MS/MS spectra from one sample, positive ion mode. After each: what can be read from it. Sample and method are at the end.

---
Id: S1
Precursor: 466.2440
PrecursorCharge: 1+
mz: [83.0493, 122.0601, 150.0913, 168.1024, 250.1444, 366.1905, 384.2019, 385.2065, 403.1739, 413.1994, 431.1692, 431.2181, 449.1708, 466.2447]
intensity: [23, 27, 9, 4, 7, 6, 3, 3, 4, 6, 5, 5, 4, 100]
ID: Best ion formula, uncertain: C24H36NO8+. Elutes at 398 s.
Annotated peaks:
m/z 466.2447 C24H36NO8+ (precursor)
m/z 403.1739 C22H27O7+
m/z 384.2019 C19H30NO7+
m/z 366.1905 C19H28NO6+
m/z 250.1444 C14H20NO3+
m/z 168.1024 C9H14NO2+
m/z 150.0913 C9H12NO+
m/z 122.0601 C7H8NO+
m/z 83.0493 C5H7O+

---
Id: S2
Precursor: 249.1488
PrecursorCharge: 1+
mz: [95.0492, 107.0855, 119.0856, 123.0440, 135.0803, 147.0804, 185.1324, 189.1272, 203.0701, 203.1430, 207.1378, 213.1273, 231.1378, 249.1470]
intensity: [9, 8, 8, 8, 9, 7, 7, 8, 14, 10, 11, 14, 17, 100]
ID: Likely formula C15H20O3 ([M+H]+, ion C15H21O3+). Elutes at 404 s.
Annotated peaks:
m/z 249.1470 C15H21O3+ (precursor)
m/z 231.1378 C15H19O2+
m/z 213.1273 C15H17O+
m/z 207.1378 C13H19O2+
m/z 203.1430 C14H19O+
m/z 189.1272 C13H17O+
m/z 185.1324 C14H17+
m/z 147.0804 C10H11O+
m/z 135.0803 C9H11O+
m/z 123.0440 C7H7O2+
m/z 119.0856 C9H11+
m/z 107.0855 C8H11+
m/z 95.0492 C6H7O+

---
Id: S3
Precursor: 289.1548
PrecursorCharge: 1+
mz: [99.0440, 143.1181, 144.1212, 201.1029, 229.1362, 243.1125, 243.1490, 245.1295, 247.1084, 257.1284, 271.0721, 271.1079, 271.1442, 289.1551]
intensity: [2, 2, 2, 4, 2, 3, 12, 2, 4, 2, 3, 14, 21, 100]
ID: Best ion formula, uncertain: C16H21N2O3+. Elutes at 248 s.
Annotated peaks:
m/z 289.1551 C16H21N2O3+ (precursor)
m/z 271.1442 C16H19N2O2+
m/z 257.1284 C15H17N2O2+
m/z 247.1084 C13H15N2O3+
m/z 243.1490 C15H19N2O+
m/z 243.1125 C14H15N2O2+
m/z 201.1029 C12H13N2O+
m/z 143.1181 C7H15N2O+
m/z 99.0440 C5H7O2+

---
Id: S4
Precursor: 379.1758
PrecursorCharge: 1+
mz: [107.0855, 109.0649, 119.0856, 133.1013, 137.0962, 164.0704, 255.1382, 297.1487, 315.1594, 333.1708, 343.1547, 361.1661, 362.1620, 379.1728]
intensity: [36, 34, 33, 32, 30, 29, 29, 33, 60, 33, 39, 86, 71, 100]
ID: Likely formula C20H26O7 ([M+H]+, ion C20H27O7+). Elutes at 359 s.
Annotated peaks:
m/z 379.1728 C20H27O7+ (precursor)
m/z 343.1547 C20H23O5+
m/z 315.1594 C19H23O4+
m/z 297.1487 C19H21O3+
m/z 255.1382 C17H19O2+
m/z 137.0962 C9H13O+
m/z 133.1013 C10H13+
m/z 119.0856 C9H11+
m/z 109.0649 C7H9O+
m/z 107.0855 C8H11+

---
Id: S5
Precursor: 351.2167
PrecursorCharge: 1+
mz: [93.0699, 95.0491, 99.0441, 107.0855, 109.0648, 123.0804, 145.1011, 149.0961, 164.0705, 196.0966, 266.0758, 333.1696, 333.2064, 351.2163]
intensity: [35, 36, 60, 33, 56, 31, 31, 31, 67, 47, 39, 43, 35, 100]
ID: Likely formula C20H30O5 ([M+H]+, ion C20H31O5+). Elutes at 369 s.
Structure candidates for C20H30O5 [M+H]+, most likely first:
Chalcolactone, CC1CC(C)C(O)C(C)C(=O)CC(=O)OC(C)C(C)C=CC=CC1=O, p=0.07
not listed, p=0.93
Annotated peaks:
m/z 351.2163 C20H31O5+ (precursor)
m/z 333.2064 C20H29O4+
m/z 149.0961 C10H13O+
m/z 145.1011 C11H13+
m/z 123.0804 C8H11O+
m/z 109.0648 C7H9O+
m/z 107.0855 C8H11+
m/z 99.0441 C5H7O2+
m/z 95.0491 C6H7O+
m/z 93.0699 C7H9+

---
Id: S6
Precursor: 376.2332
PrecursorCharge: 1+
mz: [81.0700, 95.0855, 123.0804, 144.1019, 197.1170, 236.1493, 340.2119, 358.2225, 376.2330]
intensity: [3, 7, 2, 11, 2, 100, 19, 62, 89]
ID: A weak lead: LDGTS 8:1;O, C18H33NO7, [M+H]+. Elutes at 215 s.
Annotated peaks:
m/z 376.2330 C18H34NO7+ (precursor)
m/z 358.2225 C18H32NO6+
m/z 340.2119 C18H30NO5+
m/z 236.1493 C10H22NO5+
m/z 144.1019 C7H14NO2+
m/z 95.0855 C7H11+

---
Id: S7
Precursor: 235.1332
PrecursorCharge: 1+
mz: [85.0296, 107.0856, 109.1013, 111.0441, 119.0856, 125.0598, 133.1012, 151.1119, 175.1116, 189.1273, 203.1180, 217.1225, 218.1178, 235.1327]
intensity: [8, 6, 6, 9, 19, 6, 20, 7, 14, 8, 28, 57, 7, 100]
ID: Likely formula C14H18O3 ([M+H]+, ion C14H19O3+). Elutes at 338 s.
Annotated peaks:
m/z 235.1327 C14H19O3+ (precursor)
m/z 217.1225 C14H17O2+
m/z 189.1273 C13H17O+
m/z 175.1116 C12H15O+
m/z 151.1119 C10H15O+
m/z 133.1012 C10H13+
m/z 125.0598 C7H9O2+
m/z 119.0856 C9H11+
m/z 111.0441 C6H7O2+
m/z 109.1013 C8H13+
m/z 107.0856 C8H11+

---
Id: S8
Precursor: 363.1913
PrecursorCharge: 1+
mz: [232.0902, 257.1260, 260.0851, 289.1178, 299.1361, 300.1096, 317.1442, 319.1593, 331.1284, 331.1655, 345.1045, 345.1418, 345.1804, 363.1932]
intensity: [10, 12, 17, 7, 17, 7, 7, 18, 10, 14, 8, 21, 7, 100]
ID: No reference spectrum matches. No confident formula. Mass differences fit H2O to 345.1804, CH4O to 331.1655. Elutes at 242 s.

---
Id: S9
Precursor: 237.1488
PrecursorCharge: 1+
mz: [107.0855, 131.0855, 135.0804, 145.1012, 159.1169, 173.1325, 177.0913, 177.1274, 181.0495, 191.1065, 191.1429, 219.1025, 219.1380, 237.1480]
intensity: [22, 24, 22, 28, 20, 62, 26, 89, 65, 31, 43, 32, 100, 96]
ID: Likely formula C14H20O3 ([M+H]+, ion C14H21O3+). Elutes at 358 s.
Annotated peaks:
m/z 237.1480 C14H21O3+ (precursor)
m/z 219.1380 C14H19O2+
m/z 191.1429 C13H19O+
m/z 191.1065 C12H15O2+
m/z 177.1274 C12H17O+
m/z 177.0913 C11H13O2+
m/z 173.1325 C13H17+
m/z 159.1169 C12H15+
m/z 145.1012 C11H13+
m/z 135.0804 C9H11O+
m/z 131.0855 C10H11+
m/z 107.0855 C8H11+

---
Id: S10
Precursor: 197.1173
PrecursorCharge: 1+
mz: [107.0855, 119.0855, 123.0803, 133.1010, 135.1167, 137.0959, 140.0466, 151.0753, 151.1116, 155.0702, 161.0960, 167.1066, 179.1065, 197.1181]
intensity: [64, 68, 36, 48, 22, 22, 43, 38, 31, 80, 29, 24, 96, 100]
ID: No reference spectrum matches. No confident formula. Mass differences fit H2O to 179.1065, C3H6 to 155.0702, C2H6O to 151.0753, CH2O2 + H2O to 133.1010. Low-mass fragments fit 155.0702 C8H11O3+, 151.1116 C10H15O+, 137.0959 C9H13O+, 135.1167 C10H15+, 133.1010 C10H13+, 123.0803 C8H11O+, 119.0855 C9H11+, 107.0855 C8H11+. Elutes at 290 s.

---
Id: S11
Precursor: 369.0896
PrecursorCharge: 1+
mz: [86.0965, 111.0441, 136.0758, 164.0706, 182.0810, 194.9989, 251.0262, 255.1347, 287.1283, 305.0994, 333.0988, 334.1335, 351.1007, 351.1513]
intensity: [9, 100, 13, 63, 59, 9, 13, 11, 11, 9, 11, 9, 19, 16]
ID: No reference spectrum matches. No confident formula. Low-mass fragments fit 136.0758 C8H10NO+, 111.0441 C6H7O2+, 86.0965 C5H12N+. Elutes at 196 s.

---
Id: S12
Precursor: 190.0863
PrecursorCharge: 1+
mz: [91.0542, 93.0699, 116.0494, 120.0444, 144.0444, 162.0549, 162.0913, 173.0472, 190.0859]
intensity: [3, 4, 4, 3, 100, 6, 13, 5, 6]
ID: Best ion formula, uncertain: C11H12NO2+. A better scan would help confirm this. Elutes at 245 s.
Annotated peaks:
m/z 190.0859 C11H12NO2+ (precursor)
m/z 162.0913 C10H12NO+
m/z 162.0549 C9H8NO2+
m/z 144.0444 C9H6NO+

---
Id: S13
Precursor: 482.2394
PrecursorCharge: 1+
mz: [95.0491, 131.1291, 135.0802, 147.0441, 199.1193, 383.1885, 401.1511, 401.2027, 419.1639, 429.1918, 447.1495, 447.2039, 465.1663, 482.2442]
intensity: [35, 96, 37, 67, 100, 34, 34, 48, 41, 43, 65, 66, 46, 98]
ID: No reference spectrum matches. No confident formula. Low-mass fragments fit 135.0802 C9H11O+, 131.1291 C5H15N4+, 95.0491 C6H7O+. Elutes at 373 s.

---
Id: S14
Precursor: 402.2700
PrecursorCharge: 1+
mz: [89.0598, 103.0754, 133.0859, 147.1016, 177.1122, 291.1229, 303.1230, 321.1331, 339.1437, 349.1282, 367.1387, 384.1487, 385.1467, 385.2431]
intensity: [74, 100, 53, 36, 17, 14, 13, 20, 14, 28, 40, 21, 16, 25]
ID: Tentatively COCCOCCOCCOCCOCCOCCOCCOCCO or a related isomer (C17H36O9, [M+NH4]+). Elutes at 257 s.
Structure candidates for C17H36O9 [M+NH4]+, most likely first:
COCCOCCOCCOCCOCCOCCOCCOCCO, p=0.35
not listed, p=0.65
Annotated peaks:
m/z 385.2431 C17H37O9+
m/z 177.1122 C8H17O4+
m/z 147.1016 C7H15O3+
m/z 133.0859 C6H13O3+
m/z 103.0754 C5H11O2+
m/z 89.0598 C4H9O2+

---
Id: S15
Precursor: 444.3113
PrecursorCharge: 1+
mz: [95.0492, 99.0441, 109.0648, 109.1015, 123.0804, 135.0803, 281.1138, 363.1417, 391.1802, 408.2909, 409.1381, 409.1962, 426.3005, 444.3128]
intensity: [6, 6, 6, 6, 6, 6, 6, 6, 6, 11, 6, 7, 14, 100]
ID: Likely formula C27H41NO4 ([M+H]+, ion C27H42NO4+). Elutes at 347 s.
Annotated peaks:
m/z 444.3128 C27H42NO4+ (precursor)
m/z 426.3005 C27H40NO3+
m/z 408.2909 C27H38NO2+
m/z 135.0803 C9H11O+
m/z 123.0804 C8H11O+
m/z 109.1015 C8H13+
m/z 109.0648 C7H9O+
m/z 99.0441 C5H7O2+
m/z 95.0492 C6H7O+

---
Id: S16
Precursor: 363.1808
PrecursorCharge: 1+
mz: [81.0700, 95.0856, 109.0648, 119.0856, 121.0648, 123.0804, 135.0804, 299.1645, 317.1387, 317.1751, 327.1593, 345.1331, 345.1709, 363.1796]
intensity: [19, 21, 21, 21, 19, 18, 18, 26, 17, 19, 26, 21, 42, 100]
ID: Likely formula C20H26O6 ([M+H]+, ion C20H27O6+). Elutes at 361 s.
Structure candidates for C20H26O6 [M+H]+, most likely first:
Nodosin, C=C1C(=O)C23CC1CC(O)C2C12COC(O)C1C(C)(C)CCC2OC3=O, p=0.22
not listed, p=0.78
Annotated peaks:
m/z 363.1796 C20H27O6+ (precursor)
m/z 327.1593 C20H23O4+
m/z 317.1751 C19H25O4+
m/z 317.1387 C18H21O5+
m/z 299.1645 C19H23O3+
m/z 135.0804 C9H11O+
m/z 123.0804 C8H11O+
m/z 121.0648 C8H9O+
m/z 119.0856 C9H11+
m/z 109.0648 C7H9O+
m/z 95.0856 C7H11+
m/z 81.0700 C6H9+

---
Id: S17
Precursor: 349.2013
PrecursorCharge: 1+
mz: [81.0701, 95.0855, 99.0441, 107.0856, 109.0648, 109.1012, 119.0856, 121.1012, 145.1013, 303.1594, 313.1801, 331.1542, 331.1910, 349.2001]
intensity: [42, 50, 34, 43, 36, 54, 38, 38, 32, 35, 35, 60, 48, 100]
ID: Likely formula C20H28O5 ([M+H]+, ion C20H29O5+). Elutes at 393 s.
Annotated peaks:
m/z 349.2001 C20H29O5+ (precursor)
m/z 331.1910 C20H27O4+
m/z 313.1801 C20H25O3+
m/z 303.1594 C18H23O4+
m/z 145.1013 C11H13+
m/z 119.0856 C9H11+
m/z 109.1012 C8H13+
m/z 109.0648 C7H9O+
m/z 107.0856 C8H11+
m/z 99.0441 C5H7O2+
m/z 95.0855 C7H11+
m/z 81.0701 C6H9+

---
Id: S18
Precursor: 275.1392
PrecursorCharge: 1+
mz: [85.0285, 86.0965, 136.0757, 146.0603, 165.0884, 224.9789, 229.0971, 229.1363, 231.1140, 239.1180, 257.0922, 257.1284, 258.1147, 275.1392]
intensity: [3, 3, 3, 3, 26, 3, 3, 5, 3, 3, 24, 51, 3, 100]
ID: Ion formula C15H19N2O3+; adduct and structure open. Elutes at 224 s.

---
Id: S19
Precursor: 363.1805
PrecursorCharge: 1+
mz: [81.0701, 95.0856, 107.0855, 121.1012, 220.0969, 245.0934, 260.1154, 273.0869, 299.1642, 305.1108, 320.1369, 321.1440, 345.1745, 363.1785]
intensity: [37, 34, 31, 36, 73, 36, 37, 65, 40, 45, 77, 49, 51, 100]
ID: Likely formula C20H26O6 ([M+H]+, ion C20H27O6+). Elutes at 401 s.
Structure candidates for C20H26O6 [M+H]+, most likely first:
Nodosin, C=C1C(=O)C23CC1CC(O)C2C12COC(O)C1C(C)(C)CCC2OC3=O, p=0.16
not listed, p=0.84
Annotated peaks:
m/z 363.1785 C20H27O6+ (precursor)
m/z 299.1642 C19H23O3+
m/z 107.0855 C8H11+
m/z 95.0856 C7H11+
m/z 81.0701 C6H9+

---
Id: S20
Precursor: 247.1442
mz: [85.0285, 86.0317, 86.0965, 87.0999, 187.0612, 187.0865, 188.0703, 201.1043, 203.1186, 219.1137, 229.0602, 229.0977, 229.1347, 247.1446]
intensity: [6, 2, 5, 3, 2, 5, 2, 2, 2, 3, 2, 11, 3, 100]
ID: Best ion formula, uncertain: C14H19N2O2+. Elutes at 197 s.
Annotated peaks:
m/z 247.1446 C14H19N2O2+ (precursor)
m/z 219.1137 C12H15N2O2+
m/z 203.1186 C12H15N2O+
m/z 188.0703 C11H10NO2+
m/z 187.0865 C11H11N2O+
m/z 86.0965 C5H12N+
m/z 85.0285 C4H5O2+

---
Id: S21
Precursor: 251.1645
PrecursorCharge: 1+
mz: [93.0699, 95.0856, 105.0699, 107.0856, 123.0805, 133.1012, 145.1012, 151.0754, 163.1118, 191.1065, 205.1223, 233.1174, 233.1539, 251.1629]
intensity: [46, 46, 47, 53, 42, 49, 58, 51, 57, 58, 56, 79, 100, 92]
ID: Likely formula C15H22O3 ([M+H]+, ion C15H23O3+). Elutes at 393 s.
Annotated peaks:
m/z 251.1629 C15H23O3+ (precursor)
m/z 233.1539 C15H21O2+
m/z 205.1223 C13H17O2+
m/z 191.1065 C12H15O2+
m/z 163.1118 C11H15O+
m/z 151.0754 C9H11O2+
m/z 145.1012 C11H13+
m/z 133.1012 C10H13+
m/z 123.0805 C8H11O+
m/z 107.0856 C8H11+
m/z 105.0699 C8H9+
m/z 95.0856 C7H11+
m/z 93.0699 C7H9+

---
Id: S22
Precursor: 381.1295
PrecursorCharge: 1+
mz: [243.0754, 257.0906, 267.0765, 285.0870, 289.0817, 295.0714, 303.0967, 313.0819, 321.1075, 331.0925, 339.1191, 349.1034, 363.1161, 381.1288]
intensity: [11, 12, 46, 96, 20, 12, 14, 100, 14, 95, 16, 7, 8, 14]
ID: Likely formula C17H20N2O8 ([M+H]+, ion C17H21N2O8+). Elutes at 249 s.
Annotated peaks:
m/z 381.1288 C17H21N2O8+ (precursor)
m/z 349.1034 C16H17N2O7+
m/z 339.1191 C15H19N2O7+
m/z 331.0925 C16H15N2O6+
m/z 321.1075 C15H17N2O6+
m/z 313.0819 C16H13N2O5+
m/z 303.0967 C15H15N2O5+
m/z 295.0714 C16H11N2O4+
m/z 289.0817 C14H13N2O5+
m/z 285.0870 C15H13N2O4+
m/z 267.0765 C15H11N2O3+
m/z 243.0754 C13H11N2O3+

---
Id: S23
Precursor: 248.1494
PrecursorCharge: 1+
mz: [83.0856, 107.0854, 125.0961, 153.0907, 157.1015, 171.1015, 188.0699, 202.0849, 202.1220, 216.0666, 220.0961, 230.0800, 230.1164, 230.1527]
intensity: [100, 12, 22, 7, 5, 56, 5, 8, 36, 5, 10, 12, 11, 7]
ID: Likely formula C11H18O5 ([M+NH4]+, ion C11H22NO5+). Elutes at 303 s.
Annotated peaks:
m/z 171.1015 C9H15O3+
m/z 153.0907 C9H13O2+
m/z 125.0961 C8H13O+
m/z 107.0854 C8H11+
m/z 83.0856 C6H11+

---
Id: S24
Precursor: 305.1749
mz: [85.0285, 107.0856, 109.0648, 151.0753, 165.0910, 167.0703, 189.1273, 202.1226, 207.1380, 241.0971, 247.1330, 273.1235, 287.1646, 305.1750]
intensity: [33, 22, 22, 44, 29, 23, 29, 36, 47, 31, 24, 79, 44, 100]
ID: Ion formula C18H25O4+; adduct and structure open. Elutes at 406 s.
Annotated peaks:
m/z 305.1750 C18H25O4+ (precursor)
m/z 287.1646 C18H23O3+
m/z 247.1330 C15H19O3+
m/z 207.1380 C13H19O2+
m/z 189.1273 C13H17O+
m/z 167.0703 C9H11O3+
m/z 165.0910 C10H13O2+
m/z 151.0753 C9H11O2+
m/z 109.0648 C7H9O+
m/z 107.0856 C8H11+
m/z 85.0285 C4H5O2+

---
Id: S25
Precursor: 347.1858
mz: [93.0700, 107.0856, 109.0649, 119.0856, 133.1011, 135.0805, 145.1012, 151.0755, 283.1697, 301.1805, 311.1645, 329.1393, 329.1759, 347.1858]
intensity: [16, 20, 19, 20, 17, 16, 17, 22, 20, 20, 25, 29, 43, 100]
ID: Ion formula C20H27O5+; adduct and structure open. Elutes at 394 s.
Annotated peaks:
m/z 347.1858 C20H27O5+ (precursor)
m/z 311.1645 C20H23O3+
m/z 301.1805 C19H25O3+
m/z 283.1697 C19H23O2+
m/z 151.0755 C9H11O2+
m/z 145.1012 C11H13+
m/z 135.0805 C9H11O+
m/z 133.1011 C10H13+
m/z 119.0856 C9H11+
m/z 109.0649 C7H9O+
m/z 107.0856 C8H11+
m/z 93.0700 C7H9+

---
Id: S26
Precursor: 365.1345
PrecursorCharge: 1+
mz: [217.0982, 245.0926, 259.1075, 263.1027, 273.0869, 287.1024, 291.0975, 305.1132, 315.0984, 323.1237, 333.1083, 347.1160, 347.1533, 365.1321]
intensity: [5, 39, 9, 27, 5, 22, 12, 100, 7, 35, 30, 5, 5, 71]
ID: Likely formula C17H20N2O7 ([M+H]+, ion C17H21N2O7+). Elutes at 264 s.
Annotated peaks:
m/z 365.1321 C17H21N2O7+ (precursor)
m/z 333.1083 C16H17N2O6+
m/z 323.1237 C15H19N2O6+
m/z 315.0984 C16H15N2O5+
m/z 305.1132 C15H17N2O5+
m/z 291.0975 C14H15N2O5+
m/z 287.1024 C15H15N2O4+
m/z 273.0869 C14H13N2O4+
m/z 263.1027 C13H15N2O4+
m/z 259.1075 C14H15N2O3+
m/z 245.0926 C13H13N2O3+

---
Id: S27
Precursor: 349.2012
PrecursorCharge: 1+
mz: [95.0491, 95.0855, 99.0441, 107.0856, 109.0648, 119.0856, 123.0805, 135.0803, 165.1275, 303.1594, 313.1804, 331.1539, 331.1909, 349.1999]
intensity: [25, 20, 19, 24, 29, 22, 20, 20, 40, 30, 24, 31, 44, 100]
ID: Likely formula C20H28O5 ([M+H]+, ion C20H29O5+). Elutes at 401 s.
Annotated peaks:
m/z 349.1999 C20H29O5+ (precursor)
m/z 331.1909 C20H27O4+
m/z 313.1804 C20H25O3+
m/z 303.1594 C18H23O4+
m/z 165.1275 C11H17O+
m/z 135.0803 C9H11O+
m/z 123.0805 C8H11O+
m/z 119.0856 C9H11+
m/z 109.0648 C7H9O+
m/z 107.0856 C8H11+
m/z 99.0441 C5H7O2+
m/z 95.0855 C7H11+
m/z 95.0491 C6H7O+

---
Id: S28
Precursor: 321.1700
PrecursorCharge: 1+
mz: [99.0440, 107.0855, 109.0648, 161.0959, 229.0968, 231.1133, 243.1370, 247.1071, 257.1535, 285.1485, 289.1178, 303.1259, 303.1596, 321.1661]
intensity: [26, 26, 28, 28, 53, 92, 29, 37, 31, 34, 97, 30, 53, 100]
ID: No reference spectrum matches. No confident formula. Mass differences fit H2O to 303.1596, 2 H2O to 285.1485, CH2O2 + H2O to 257.1535. Low-mass fragments fit 109.0648 C7H9O+, 107.0855 C8H11+, 99.0440 C5H7O2+. Elutes at 365 s.

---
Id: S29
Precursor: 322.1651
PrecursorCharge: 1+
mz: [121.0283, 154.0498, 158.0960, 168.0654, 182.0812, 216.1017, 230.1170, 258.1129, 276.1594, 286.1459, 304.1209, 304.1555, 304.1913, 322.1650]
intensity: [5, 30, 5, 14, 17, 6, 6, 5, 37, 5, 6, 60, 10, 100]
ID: Likely formula C17H23NO5 ([M+H]+, ion C17H24NO5+). Elutes at 317 s.
Annotated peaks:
m/z 322.1650 C17H24NO5+ (precursor)
m/z 276.1594 C16H22NO3+
m/z 258.1129 C15H16NO3+
m/z 230.1170 C14H16NO2+
m/z 216.1017 C13H14NO2+
m/z 182.0812 C9H12NO3+
m/z 168.0654 C8H10NO3+
m/z 158.0960 C11H12N+
m/z 154.0498 C7H8NO3+
m/z 121.0283 C7H5O2+

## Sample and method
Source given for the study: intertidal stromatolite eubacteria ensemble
MS platform: Q Exactive
Study design: Dissolved organic matter in water from an intertidal stromatolite barrage pool was profiled at ten flagged sites over two days. The data pair with extracts of stromatolite substrate cores from the same site. Site S9 is marine water.
This injection: method: C18 reverse phase, positive ESI, Q Exactive; material: pool water (dissolved organic matter); site: S10; setting: stromatolite barrage pool
Dataset: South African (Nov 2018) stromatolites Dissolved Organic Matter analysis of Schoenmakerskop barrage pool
